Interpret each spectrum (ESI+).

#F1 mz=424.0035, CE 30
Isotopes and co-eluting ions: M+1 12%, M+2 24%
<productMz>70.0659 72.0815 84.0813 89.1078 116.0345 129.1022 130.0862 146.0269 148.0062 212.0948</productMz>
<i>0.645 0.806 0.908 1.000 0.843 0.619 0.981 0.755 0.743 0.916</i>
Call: Low-mass fragments fit 116.0345 C4H6NO3+, 89.1078 C4H13N2+, 84.0813 C5H10N+, 72.0815 C4H10N+, 70.0659 C4H8N+. Often a marker: 84.0813 (lysine or pipecolate immonium), 70.0659 (proline immonium); isomers are possible. Ranked ion formulas (unconfirmed): C12H15N3O8PS2+ 0.11. Retention 700 s.

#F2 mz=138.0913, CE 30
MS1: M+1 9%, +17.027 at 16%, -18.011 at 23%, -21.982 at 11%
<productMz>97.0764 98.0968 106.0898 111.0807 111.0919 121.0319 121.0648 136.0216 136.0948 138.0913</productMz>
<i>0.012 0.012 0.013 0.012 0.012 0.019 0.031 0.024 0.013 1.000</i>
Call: Neutral losses: NH3 to 121.0648, HCN to 111.0807. Assigned ions: 121.0648 C8H9O+, 111.0807 C7H11O+. C8H12NO+; most likely C8H11NO as [M+H]+. No structure assigned. Retention 700 s.

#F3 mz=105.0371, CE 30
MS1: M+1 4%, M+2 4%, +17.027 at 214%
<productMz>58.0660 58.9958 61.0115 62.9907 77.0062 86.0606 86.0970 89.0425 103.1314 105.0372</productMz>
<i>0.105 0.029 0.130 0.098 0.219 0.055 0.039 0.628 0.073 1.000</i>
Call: Neutral losses: C2H4 to 77.0062, C3H6 to 62.9907. Fragment formulas: 77.0062 C2H5OS+, 61.0115 C2H5S+. Tentative composition C4H9OS+. Retention 700 s.

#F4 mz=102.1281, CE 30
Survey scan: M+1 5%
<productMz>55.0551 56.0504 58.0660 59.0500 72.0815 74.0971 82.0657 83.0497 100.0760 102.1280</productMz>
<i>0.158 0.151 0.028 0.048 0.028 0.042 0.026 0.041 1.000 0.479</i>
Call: Tentative composition C6H16N+. The call may need more than this one scan. Much of the strong signal is not assigned to this ion. Retention 700 s.

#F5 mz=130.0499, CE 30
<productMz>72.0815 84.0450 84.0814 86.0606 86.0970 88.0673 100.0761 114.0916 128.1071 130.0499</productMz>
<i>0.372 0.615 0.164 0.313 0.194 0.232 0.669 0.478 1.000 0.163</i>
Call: Neutral losses: CO2 to 86.0606, CH2O2 to 84.0450. Ion formula C5H8NO3+; adduct and structure open. This scan alone may not settle the call. Much of the strong signal is not assigned to this ion. The spectrum may be mixed. Retention 701 s.

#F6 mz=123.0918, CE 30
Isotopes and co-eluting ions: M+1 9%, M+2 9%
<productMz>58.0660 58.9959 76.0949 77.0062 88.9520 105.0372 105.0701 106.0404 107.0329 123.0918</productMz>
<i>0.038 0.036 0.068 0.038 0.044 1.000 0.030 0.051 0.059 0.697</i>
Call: Tentative composition C7H11N2+. May be an in-source fragment. Retention 702 s.

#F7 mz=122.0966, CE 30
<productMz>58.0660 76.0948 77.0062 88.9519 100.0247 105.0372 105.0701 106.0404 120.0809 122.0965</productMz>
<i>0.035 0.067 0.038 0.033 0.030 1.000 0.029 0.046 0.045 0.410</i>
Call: Tentative composition C8H12N+. Another ion of the same compound would help confirm this. Much of the strong signal is not assigned to this ion. The spectrum may be mixed. Retention 702 s.

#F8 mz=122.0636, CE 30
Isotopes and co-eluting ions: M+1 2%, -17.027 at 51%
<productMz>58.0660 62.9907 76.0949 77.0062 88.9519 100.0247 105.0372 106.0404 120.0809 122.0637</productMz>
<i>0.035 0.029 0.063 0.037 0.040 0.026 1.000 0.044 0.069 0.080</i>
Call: Neutral losses: NH3 to 105.0372. Tentative composition C4H12NOS+. The call may need more than this one scan. Retention 702 s.

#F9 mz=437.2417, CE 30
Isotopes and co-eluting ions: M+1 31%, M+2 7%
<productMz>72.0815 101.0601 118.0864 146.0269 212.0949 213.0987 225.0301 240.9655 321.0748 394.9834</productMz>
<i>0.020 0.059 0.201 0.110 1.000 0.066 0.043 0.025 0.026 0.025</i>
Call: Low-mass fragments fit 118.0864 C5H12NO2+, 101.0601 C5H9O2+. Retention 703 s.

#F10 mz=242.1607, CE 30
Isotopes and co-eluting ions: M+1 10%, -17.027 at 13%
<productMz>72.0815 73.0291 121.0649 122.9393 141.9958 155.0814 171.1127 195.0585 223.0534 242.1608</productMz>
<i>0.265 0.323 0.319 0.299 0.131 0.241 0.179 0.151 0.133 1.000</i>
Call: Not annotated. Retention 703 s.

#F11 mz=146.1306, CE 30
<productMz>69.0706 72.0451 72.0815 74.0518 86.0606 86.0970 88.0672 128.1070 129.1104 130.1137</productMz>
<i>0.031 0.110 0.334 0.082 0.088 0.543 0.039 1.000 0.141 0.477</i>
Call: Low-mass fragments fit 86.0970 C5H12N+, 86.0606 C4H8NO+, 72.0815 C4H10N+, 72.0451 C3H6NO+. Often a marker: 86.0970 (leucine or isoleucine immonium); isomers are possible. The spectrum may be mixed. Retention 703 s.

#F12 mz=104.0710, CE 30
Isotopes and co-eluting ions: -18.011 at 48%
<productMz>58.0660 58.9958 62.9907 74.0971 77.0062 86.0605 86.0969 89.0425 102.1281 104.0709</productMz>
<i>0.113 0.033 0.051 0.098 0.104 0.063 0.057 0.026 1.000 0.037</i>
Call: Neutral losses: CH2O2 to 58.0660. Peaks explained: 86.0605 C4H8NO+, 58.0660 C3H8N+. Tentative composition C4H10NO2+. Much of the strong signal is not assigned to this ion. Retention 703 s.

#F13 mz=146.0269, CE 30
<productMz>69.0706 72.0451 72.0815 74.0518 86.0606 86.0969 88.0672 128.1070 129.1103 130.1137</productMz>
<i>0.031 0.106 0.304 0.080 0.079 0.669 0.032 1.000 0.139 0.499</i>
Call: Tentative composition C5H8NO2S+. The call may need more than this one scan. Much of the strong signal is not assigned to this ion. The spectrum may be mixed. Retention 704 s.

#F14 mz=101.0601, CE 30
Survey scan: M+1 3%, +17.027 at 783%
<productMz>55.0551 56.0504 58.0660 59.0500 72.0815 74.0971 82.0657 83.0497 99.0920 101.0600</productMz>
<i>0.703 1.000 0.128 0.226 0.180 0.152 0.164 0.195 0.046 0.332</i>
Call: Neutral losses: H2O to 83.0497, C2H2O to 59.0500, CH2O2 to 55.0551. Fragment formulas: 83.0497 C5H7O+, 59.0500 C3H7O+, 55.0551 C4H7+. C5H9O2+; most likely C5H8O2 as [M+H]+. No structure assigned. Retention 707 s.

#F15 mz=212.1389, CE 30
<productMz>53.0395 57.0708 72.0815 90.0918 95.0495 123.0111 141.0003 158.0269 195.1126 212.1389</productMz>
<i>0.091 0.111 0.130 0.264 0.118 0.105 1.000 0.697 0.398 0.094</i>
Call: Neutral losses: NH3 to 195.1126. Fragments: 195.1126 C10H15N2O2+, 95.0495 C6H7O+, 90.0918 C4H12NO+, 72.0815 C4H10N+. Tentative composition C10H18N3O2+. The spectrum may be mixed. Retention 708 s.

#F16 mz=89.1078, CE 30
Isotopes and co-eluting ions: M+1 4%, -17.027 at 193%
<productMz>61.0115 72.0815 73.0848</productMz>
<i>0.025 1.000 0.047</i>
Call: Neutral losses: NH3 to 72.0815. C4H13N2+; most likely C4H12N2 as [M+H]+. No structure assigned. Retention 708 s.
Candidates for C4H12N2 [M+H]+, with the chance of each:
0.16 Putrescine, NCCCCN
0.05 1,1-Dimethylethylenediamine, CN(C)CCN
0.03 N-Ethylethylenediamine, CCNCCN
0.76 not listed

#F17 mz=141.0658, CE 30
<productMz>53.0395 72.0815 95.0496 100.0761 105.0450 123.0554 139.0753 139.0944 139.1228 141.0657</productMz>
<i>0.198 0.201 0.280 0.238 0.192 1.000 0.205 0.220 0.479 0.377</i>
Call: Neutral losses: H2O to 123.0554. Peaks explained: 123.0554 C6H7N2O+, 105.0450 C6H5N2+, 53.0395 C4H5+. C6H9N2O2+; most likely C6H8N2O2 as [M+H]+. No structure assigned. The spectrum may be mixed. Retention 708 s.

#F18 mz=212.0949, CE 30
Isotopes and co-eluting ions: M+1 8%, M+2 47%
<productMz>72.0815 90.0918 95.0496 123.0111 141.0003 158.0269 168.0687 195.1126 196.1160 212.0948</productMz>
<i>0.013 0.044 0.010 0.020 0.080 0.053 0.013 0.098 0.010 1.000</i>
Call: Main product ions: 168.0687 C5H14NO3S+, 123.0111 C3H7O3S+, 95.0496 C6H7O+, 90.0918 C4H12NO+, 72.0815 C4H10N+. Tentative composition C7H18NO4S+. Retention 709 s.

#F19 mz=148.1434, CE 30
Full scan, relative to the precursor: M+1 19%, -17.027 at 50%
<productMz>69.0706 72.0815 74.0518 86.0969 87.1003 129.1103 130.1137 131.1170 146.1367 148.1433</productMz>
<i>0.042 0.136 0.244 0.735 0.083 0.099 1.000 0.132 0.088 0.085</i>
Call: Tentative composition C6H18N3O+. Another ion of the same compound would help confirm this. Retention 710 s.

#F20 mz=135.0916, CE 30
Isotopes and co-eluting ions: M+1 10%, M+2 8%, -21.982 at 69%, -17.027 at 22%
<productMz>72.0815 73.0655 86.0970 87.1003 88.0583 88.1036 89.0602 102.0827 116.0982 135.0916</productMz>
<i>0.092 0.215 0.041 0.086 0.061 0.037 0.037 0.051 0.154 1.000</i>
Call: Tentative composition C8H11N2+. Another ion of the same compound would help confirm this. Retention 710 s.

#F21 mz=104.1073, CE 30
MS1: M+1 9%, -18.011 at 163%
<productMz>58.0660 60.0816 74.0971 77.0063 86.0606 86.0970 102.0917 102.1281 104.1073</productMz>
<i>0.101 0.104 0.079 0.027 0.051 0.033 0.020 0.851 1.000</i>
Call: Neutral losses: C2H6O to 58.0660. Fragments: 74.0971 C4H12N+, 60.0816 C3H10N+, 58.0660 C3H8N+. Tentative composition C5H14NO+. Retention 711 s.

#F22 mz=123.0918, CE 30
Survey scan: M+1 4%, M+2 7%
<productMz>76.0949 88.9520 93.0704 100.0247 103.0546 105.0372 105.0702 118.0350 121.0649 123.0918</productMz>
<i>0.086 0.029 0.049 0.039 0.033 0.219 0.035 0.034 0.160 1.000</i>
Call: Tentative composition C7H11N2+. May be an in-source fragment. Retention 713 s.

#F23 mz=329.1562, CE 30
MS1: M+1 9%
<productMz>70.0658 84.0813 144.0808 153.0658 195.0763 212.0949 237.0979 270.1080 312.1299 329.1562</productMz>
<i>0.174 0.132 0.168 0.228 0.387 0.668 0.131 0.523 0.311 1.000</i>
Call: Neutral losses: NH3 to 312.1299. Low-mass fragments fit 84.0813 C5H10N+, 70.0658 C4H8N+. Often a marker: 84.0813 (lysine or pipecolate immonium), 70.0658 (proline immonium); isomers are possible. Retention 713 s.

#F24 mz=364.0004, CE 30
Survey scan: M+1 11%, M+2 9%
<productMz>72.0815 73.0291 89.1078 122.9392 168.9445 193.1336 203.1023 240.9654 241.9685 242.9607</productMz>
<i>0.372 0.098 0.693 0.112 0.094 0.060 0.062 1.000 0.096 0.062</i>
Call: Reads as inorganic or metal-containing ion. Retention 715 s.

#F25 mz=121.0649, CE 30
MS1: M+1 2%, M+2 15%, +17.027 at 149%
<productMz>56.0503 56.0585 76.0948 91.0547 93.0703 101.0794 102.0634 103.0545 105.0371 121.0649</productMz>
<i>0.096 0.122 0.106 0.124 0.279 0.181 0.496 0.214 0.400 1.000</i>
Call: Neutral losses: H2O to 103.0545, CO to 93.0703, CH2O to 91.0547. Main product ions: 103.0545 C8H7+, 93.0703 C7H9+, 91.0547 C7H7+. Tentative composition C8H9O+. Retention 715 s.

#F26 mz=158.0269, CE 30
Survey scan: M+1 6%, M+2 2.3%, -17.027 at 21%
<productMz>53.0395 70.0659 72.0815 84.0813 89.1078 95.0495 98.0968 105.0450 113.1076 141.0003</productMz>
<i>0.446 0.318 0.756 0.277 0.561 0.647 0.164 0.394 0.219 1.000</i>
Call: Neutral losses: NH3 to 141.0003. Fragment formulas: 141.0003 C6H5O2S+, 95.0495 C6H7O+. Tentatively Benzenesulfonamide, NS(=O)(=O)c1ccccc1 (C6H7NO2S, [M+H]+). Retention 716 s.

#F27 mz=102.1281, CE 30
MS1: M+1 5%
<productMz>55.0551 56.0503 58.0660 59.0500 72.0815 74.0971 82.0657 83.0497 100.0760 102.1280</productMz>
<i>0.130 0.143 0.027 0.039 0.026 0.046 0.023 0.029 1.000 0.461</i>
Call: Tentative composition C6H16N+. The call may need more than this one scan. Much of the strong signal is not assigned to this ion. Retention 716 s.

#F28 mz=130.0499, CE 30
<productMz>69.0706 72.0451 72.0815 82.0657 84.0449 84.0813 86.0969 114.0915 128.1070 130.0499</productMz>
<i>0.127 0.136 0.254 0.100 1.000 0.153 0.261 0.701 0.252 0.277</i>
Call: Neutral losses: CH2O2 to 84.0449. Fragment formulas: 84.0449 C4H6NO+, 72.0451 C3H6NO+. C5H8NO3+; most likely C5H7NO3 as [M+H]+. No structure assigned. The spectrum may be mixed. Retention 716 s.

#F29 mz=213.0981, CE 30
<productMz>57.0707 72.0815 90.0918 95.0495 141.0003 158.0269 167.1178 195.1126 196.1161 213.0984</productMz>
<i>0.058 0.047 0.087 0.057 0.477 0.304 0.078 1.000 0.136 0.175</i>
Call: Ion formula C7H18NO4S+; adduct and structure open. What was isolated is the M+1 isotope of that ion. The spectrum may be mixed. Retention 717 s.

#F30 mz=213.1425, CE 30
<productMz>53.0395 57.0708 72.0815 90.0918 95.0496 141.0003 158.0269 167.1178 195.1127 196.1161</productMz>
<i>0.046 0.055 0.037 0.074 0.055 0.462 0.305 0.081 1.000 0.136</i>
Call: Ion formula C10H18N3O2+; adduct and structure open. What was isolated is the M+1 isotope of that ion. The spectrum may be mixed. Retention 718 s.

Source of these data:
Sample origin: Mus musculus gut microbiota
MS platform: Thermo Q Exactive Orbitrap
This injection: time: 24 h; treatment: 13C-cellulose; material: culture medium of fecal microbiota; method: HILIC positive mode; dose: 4 g/L; chromatography: HILIC; SeQuant ZIC-HILIC (150 x 2.1mm, 5um)
Study: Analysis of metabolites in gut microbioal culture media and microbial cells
